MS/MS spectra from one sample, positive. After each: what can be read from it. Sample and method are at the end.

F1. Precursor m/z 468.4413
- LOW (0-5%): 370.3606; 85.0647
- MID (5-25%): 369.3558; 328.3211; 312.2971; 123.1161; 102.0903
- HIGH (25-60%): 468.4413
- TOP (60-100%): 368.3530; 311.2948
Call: Composition C29H58NO3+; not identified further. A better scan would help confirm this. tR 333 s.

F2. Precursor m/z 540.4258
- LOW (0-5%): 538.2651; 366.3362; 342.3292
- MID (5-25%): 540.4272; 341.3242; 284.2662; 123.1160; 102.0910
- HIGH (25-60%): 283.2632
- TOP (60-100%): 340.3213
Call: Composition C31H58NO6+; not identified further. tR 319 s.

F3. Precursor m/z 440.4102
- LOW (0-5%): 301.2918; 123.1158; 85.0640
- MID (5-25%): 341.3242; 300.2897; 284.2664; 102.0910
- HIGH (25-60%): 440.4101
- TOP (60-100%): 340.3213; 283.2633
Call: C27H54NO3+; most likely C27H53NO3 as [M+H]+. No structure assigned. tR 313 s.

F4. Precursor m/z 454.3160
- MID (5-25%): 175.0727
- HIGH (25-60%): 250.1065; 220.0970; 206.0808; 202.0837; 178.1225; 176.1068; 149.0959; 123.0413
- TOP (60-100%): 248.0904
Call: Ion formula probably C25H44NO6+. Another ion of the same compound would help confirm this. tR 355 s.

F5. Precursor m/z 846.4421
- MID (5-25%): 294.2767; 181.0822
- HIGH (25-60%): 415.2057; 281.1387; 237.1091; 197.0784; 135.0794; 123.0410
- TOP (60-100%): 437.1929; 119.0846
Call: Ion formula probably C48H64NO12+. Another ion of the same compound would help confirm this. tR 274 s.
Peak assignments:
- 119.0846 C9H11+
- 135.0794 C9H11O+
- 281.1387 C18H19NO2+•
- 294.2767 C19H36NO+
- 437.1929 C26H29O6+

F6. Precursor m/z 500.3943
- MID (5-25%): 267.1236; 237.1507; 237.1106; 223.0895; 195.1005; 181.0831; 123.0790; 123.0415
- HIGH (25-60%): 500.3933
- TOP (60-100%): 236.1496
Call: Ion formula probably C28H54NO6+. tR 317 s.

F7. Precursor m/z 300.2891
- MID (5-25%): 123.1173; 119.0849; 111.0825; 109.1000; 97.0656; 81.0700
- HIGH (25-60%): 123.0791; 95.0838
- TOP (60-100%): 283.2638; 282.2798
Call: Composition C18H38NO2+; not identified further. A better scan would help confirm this. tR 340 s.

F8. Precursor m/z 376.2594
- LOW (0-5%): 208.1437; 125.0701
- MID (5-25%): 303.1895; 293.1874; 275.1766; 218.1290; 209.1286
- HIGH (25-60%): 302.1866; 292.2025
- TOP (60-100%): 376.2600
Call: [M+H]+ of C21H33N3O3, probably CC(C)(C)C(=O)Nc1cc(NC(=O)C(C)(C)C)cc(NC(=O)C(C)(C)C)c1. Class: Benzene and substituted derivatives. tR 266 s.
Peak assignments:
- 125.0701 C6H9N2O+
- 208.1437 C11H18N3O+ loss of C10H16O2
- 218.1290 C14H18O2+•
- 292.2025 C18H28O3+•
- 293.1874 C19H23N3+•
- 302.1866 C19H26O3+•
- 376.2600 C21H34N3O3+ (precursor)
Candidates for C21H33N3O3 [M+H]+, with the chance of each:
- CC(C)(C)C(=O)Nc1cc(NC(=O)C(C)(C)C)cc(NC(=O)C(C)(C)C)c1 (71%)
- something else (29%)

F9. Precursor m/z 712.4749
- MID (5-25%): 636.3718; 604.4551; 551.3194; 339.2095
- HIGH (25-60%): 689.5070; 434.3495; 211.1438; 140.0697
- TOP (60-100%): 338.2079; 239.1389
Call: By mass alone: 140.0697 C7H10NO2+. tR 268 s.

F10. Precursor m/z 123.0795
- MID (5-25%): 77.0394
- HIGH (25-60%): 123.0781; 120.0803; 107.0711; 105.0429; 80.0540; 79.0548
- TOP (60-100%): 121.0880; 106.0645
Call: Unknown. tR 332 s.

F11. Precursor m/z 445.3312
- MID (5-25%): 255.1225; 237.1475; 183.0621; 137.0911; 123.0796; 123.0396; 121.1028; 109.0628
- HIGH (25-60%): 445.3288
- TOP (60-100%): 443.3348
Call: Ion formula probably C28H45O4+. Much of the strong signal is not assigned to this ion. tR 356 s.

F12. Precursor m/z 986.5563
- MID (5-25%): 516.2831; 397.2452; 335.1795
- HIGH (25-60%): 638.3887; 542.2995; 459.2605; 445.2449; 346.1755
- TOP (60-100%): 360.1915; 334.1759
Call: Not annotated. tR 326 s.

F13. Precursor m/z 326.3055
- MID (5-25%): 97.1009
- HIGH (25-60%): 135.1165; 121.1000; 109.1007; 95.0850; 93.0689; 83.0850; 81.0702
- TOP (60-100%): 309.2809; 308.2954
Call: Composition C20H40NO2+; not identified further. Class: Organonitrogen compounds. tR 348 s.
Peak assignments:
- 81.0702 C6H9+
- 83.0850 C6H11+
- 93.0689 C7H9+
- 95.0850 C7H11+
- 97.1009 C7H13+
- 109.1007 C8H13+
- 121.1000 C9H13+
- 135.1165 C10H15+ loss of C10H25NO2

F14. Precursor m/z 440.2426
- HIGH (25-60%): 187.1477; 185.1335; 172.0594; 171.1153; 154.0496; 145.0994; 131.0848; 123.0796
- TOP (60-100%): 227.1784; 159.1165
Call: Ion formula probably C26H34NO5+. tR 350 s.
Peak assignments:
- 131.0848 C10H11+
- 154.0496 C7H8NO3+
- 159.1165 C12H15+
- 171.1153 C13H15+
- 172.0594 C7H10NO4+
- 187.1477 C14H19+
- 227.1784 C17H23+

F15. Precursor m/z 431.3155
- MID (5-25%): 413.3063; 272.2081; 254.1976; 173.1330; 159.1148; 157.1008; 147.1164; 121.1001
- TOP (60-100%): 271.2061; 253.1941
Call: C27H43O4+; most likely C27H42O4 as [M+H]+. No structure assigned. tR 298 s.

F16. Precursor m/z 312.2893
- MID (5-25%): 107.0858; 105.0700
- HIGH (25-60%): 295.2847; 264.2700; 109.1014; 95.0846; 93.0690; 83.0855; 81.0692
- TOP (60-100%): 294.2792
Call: Composition C19H38NO2+; not identified further. tR 274 s.
Peak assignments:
- 81.0692 C6H9+
- 83.0855 C6H11+
- 93.0690 C7H9+
- 95.0846 C7H11+
- 105.0700 C8H9+
- 107.0858 C8H11+
- 109.1014 C8H13+

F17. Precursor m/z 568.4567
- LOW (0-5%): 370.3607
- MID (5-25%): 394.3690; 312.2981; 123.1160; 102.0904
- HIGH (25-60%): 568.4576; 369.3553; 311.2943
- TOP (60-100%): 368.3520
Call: C33H62NO6+; most likely C33H61NO6 as [M+H]+. No structure assigned. tR 337 s.
Peak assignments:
- 102.0904 C5H12NO+
- 123.1160 C9H15+
- 311.2943 C20H39O2+
- 368.3520 C23H46NO2+
- 568.4576 C33H62NO6+ (precursor)
Candidates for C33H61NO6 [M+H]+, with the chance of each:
- CCCCCCCCCCCCCCCCCC(=O)OCCN1C(C)(C)CC(OC(=O)CCC(=O)O)CC1(C)C (in silico) (21%)
- something else (79%)

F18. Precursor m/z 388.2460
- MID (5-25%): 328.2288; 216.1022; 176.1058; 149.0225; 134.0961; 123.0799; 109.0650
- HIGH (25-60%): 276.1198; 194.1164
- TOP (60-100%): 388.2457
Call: Ion formula probably C21H35NNaO4+. Another ion of the same compound would help confirm this. tR 346 s.
Peak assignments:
- 109.0650 C7H9O+
- 134.0961 C9H12N+
- 149.0225 C8H5O3+
- 176.1058 C11H14NO+
- 194.1164 C11H16NO2+ loss of C10H19NaO2
- 276.1198 C13H19NNaO4+ loss of C8H16
- 388.2457 C21H35NNaO4+ (precursor)

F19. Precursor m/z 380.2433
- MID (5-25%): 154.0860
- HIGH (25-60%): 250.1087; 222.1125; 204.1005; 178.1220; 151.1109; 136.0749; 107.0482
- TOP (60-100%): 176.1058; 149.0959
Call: C21H34NO5+; most likely C21H33NO5 as [M+H]+. No structure assigned. tR 352 s.
Peak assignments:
- 107.0482 C7H7O+
- 136.0749 C8H10NO+
- 149.0959 C10H13O+
- 151.1109 C10H15O+
- 154.0860 C8H12NO2+
- 176.1058 C11H14NO+
- 178.1220 C11H16NO+
- 204.1005 C12H14NO2+ loss of C9H20O3
- 222.1125 C12H16NO3+ loss of C9H18O2

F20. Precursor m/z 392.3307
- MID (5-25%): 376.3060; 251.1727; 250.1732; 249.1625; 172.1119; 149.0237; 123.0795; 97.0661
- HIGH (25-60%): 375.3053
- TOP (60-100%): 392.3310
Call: By mass alone: 172.1119 C12H14N+. tR 351 s.

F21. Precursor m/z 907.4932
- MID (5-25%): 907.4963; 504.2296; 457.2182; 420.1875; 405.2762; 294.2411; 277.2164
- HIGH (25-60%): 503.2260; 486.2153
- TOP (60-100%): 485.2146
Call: [M+H]+ of C46H66N8O11; probably Aselacin C, CCCCCC=CC=CC(=O)CCCCCCCC(=O)NC(CCC(N)=O)C(=O)NC1C(=O)NCCC(=O)NC(Cc2c[nH]c3ccccc23)C(=O)NC(CO)C(=O)NCC(=O)OC1C or a near isomer. Class: Peptidomimetics. tR 279 s.
Peak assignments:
- 294.2411 C18H32NO2+
- 405.2762 C28H37O2+
- 907.4963 C46H67N8O11+ (precursor)
Candidates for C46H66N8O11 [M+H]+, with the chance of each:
- Aselacin C, CCCCCC=CC=CC(=O)CCCCCCCC(=O)NC(CCC(N)=O)C(=O)NC1C(=O)NCCC(=O)NC(Cc2c[nH]c3ccccc23)C(=O)NC(CO)C(=O)NCC(=O)OC1C (73%)
- something else (27%)

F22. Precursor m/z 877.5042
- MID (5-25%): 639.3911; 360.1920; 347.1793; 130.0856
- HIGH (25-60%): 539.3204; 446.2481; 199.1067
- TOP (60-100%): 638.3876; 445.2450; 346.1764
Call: By mass alone: 130.0856 C6H12NO2+. tR 301 s.

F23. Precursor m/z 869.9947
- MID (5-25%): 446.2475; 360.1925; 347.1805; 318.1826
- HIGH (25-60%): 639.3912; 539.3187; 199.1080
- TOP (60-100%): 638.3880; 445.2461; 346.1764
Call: Unassigned. tR 288 s.

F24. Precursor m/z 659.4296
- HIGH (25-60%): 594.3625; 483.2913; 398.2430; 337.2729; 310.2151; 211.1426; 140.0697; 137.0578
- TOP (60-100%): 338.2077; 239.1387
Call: Ion formula probably C40H60NaO6+. A better scan would help confirm this. tR 281 s.

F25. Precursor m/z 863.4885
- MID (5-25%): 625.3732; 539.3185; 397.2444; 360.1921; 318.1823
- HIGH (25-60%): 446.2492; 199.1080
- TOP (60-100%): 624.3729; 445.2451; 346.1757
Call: No annotation. tR 286 s.

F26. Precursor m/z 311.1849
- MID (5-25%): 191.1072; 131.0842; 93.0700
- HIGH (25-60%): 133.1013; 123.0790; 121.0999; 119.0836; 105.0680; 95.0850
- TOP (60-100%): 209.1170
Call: C17H27O5+; most likely C17H26O5 as [M+H]+. No structure assigned. tR 261 s.
Peak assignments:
- 93.0700 C7H9+
- 95.0850 C7H11+
- 121.0999 C9H13+ loss of C8H14O5
- 131.0842 C10H11+ loss of C7H16O5
- 133.1013 C10H13+ loss of C7H14O5
- 209.1170 C12H17O3+ loss of C5H10O2
Candidates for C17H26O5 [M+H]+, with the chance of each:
- Botrydial, CC(=O)OC1CC(C)C(C=O)C2(O)C1C(C)(C)CC2(C)C=O (10%)
- 10-dehydroxy dihydrobotrydialone, CC(=O)OC1CC(C)C2COC(=O)C3(C)CC(C)(C)C1C23O (4%)
- 10-Oxo-dihydrobotrydial, CC(=O)OC1CC(C)C2C(=O)OCC3(C)CC(C)(C)C1C23O (4%)
- something else (82%)

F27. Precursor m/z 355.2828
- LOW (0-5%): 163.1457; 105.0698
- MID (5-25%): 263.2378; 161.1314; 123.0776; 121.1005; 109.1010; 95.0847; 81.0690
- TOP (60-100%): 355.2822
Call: C21H39O4+; most likely C21H38O4 as [M+H]+. No structure assigned. tR 342 s.
Peak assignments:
- 81.0690 C6H9+
- 95.0847 C7H11+
- 105.0698 C8H9+
- 109.1010 C8H13+
- 121.1005 C9H13+
- 161.1314 C12H17+ loss of C9H22O4
- 355.2822 C21H39O4+ (precursor)

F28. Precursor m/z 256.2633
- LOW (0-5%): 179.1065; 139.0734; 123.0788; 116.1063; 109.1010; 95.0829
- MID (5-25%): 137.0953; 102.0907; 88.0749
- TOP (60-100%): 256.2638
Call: Composition C16H34NO+; not identified further. tR 354 s.

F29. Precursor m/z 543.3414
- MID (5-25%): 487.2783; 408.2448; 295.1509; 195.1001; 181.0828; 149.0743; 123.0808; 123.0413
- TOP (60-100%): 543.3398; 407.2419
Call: Losses from the precursor: C4H8 to 487.2783. tR 351 s.

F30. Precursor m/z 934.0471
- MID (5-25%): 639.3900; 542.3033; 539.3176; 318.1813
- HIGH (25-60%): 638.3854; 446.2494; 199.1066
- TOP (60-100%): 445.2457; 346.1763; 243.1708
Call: Unassigned. tR 323 s.

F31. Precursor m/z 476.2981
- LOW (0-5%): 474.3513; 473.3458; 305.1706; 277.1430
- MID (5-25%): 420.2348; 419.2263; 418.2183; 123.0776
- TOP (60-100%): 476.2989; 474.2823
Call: Ion formula probably C25H43NNaO6+. A better scan would help confirm this. tR 354 s.

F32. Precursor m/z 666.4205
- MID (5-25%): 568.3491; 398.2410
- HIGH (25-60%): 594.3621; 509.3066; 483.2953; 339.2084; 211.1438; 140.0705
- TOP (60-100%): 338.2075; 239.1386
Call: By mass alone: 140.0705 C7H10NO2+. tR 276 s.

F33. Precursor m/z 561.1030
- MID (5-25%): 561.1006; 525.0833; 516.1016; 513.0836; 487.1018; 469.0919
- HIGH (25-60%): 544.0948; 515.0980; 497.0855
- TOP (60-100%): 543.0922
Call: C29H21O12+; most likely C29H20O12 as [M+H]+. No structure assigned. tR 262 s.
Peak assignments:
- 487.1018 C27H19O9+ loss of C2H2O3
- 497.0855 C28H17O9+ loss of CH2O2 + H2O
- 543.0922 C29H19O11+ loss of H2O
- 561.1006 C29H21O12+ (precursor)

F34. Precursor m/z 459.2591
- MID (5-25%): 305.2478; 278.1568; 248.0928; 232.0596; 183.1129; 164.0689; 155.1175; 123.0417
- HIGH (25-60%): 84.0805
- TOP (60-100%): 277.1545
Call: C24H35N4O5+; most likely C24H34N4O5 as [M+H]+. No structure assigned. A better scan would help confirm this. tR 326 s.
Peak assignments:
- 84.0805 C5H10N+
- 155.1175 C8H15N2O+
- 164.0689 C7H8N4O+•
- 183.1129 C9H15N2O2+
- 232.0596 C12H10NO4+
- 248.0928 C16H12N2O+•
- 277.1545 C15H21N2O3+ loss of C9H14N2O2

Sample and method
Organism: Penicillium multicolor
Instrument: impact HD
Preparation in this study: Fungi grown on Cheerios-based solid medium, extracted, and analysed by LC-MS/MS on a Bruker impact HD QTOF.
Material: fungal culture extract
Medium: Cheerios-based medium
Data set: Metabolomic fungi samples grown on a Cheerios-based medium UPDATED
